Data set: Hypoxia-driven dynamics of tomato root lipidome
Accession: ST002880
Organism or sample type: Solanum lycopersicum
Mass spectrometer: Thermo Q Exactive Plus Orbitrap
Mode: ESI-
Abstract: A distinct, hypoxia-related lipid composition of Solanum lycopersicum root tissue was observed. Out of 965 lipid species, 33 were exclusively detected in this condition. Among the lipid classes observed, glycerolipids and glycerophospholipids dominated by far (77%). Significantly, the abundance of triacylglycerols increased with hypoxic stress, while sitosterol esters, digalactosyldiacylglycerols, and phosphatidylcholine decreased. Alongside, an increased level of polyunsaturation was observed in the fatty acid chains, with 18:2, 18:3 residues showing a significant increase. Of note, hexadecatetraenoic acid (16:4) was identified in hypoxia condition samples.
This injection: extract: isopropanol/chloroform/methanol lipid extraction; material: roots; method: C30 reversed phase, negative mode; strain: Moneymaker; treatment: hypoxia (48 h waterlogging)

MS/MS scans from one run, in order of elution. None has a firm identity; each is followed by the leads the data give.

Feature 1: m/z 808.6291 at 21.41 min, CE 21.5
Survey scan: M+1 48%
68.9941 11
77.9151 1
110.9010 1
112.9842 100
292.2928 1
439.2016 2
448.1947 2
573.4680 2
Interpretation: Ion formula probably C45H87NNaO9-. This ion alone may not settle the call.

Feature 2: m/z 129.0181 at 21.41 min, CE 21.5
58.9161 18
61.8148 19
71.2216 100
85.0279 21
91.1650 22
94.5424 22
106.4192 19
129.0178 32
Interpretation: Likely inorganic or metal-containing ion. This scan alone may not settle the call. The spectrum may be mixed.

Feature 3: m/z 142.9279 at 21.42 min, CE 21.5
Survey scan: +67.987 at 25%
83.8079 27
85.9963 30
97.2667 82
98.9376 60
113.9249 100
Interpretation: Likely inorganic or metal-containing ion. This scan alone may not settle the call.

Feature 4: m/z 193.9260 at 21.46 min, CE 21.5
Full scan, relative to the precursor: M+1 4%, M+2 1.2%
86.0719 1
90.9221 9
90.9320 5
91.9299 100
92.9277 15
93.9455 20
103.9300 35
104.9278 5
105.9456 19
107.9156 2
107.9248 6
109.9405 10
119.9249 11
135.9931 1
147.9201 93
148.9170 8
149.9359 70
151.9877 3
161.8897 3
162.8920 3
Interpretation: Likely inorganic or metal-containing ion.

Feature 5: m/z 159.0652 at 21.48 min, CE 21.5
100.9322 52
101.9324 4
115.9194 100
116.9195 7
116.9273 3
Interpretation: Likely inorganic or metal-containing ion. The spectrum may be mixed.

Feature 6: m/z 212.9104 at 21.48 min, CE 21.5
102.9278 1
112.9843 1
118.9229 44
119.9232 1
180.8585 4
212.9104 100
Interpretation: Likely inorganic or metal-containing ion.

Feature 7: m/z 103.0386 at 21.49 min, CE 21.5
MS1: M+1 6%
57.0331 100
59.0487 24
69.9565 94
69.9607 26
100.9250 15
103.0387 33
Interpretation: Mass differences fit CO2 to 59.0487, CH2O2 to 57.0331. Formula: undetermined. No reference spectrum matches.

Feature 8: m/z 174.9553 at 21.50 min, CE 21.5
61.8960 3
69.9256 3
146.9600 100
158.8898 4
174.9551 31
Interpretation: Likely inorganic or metal-containing ion.

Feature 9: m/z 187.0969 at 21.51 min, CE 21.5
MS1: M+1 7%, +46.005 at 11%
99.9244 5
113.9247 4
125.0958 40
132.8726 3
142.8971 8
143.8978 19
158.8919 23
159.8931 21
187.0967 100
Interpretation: Likely inorganic or metal-containing ion. This scan alone may not settle the call.

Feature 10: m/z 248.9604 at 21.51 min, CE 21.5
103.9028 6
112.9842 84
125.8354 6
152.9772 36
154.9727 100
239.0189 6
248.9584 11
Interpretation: Likely inorganic or metal-containing ion.

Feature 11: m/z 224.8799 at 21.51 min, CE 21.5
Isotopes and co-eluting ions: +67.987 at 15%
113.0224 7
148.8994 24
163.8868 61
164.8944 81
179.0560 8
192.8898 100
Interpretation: Likely inorganic or metal-containing ion.

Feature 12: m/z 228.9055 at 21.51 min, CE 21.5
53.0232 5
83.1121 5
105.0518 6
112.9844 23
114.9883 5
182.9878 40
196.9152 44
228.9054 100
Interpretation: Likely inorganic or metal-containing ion.

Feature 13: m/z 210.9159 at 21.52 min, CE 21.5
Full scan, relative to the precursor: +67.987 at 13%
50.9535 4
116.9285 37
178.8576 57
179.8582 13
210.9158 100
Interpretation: Likely inorganic or metal-containing ion.

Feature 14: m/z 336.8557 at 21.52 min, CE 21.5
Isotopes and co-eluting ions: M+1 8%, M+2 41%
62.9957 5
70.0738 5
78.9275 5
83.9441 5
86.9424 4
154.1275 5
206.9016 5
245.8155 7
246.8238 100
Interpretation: Likely inorganic or metal-containing ion.

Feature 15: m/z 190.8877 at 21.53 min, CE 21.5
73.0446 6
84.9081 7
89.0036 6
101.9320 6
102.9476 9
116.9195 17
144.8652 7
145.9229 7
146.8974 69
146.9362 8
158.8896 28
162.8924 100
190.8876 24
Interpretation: Likely inorganic or metal-containing ion. The spectrum may be mixed.

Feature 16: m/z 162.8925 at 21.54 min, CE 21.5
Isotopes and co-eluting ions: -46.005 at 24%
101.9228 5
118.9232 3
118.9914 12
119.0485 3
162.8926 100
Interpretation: Likely inorganic or metal-containing ion. This scan alone may not settle the call.

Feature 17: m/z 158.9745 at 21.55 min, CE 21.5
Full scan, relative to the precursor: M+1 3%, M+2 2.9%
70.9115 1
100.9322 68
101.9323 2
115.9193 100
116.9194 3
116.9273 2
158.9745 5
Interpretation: Likely inorganic or metal-containing ion.

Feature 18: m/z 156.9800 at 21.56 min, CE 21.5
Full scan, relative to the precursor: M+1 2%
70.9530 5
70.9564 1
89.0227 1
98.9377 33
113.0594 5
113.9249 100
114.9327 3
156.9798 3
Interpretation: Likely inorganic or metal-containing ion.

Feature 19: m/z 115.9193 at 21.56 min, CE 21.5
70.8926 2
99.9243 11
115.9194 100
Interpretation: Likely inorganic or metal-containing ion. This scan alone may not settle the call.
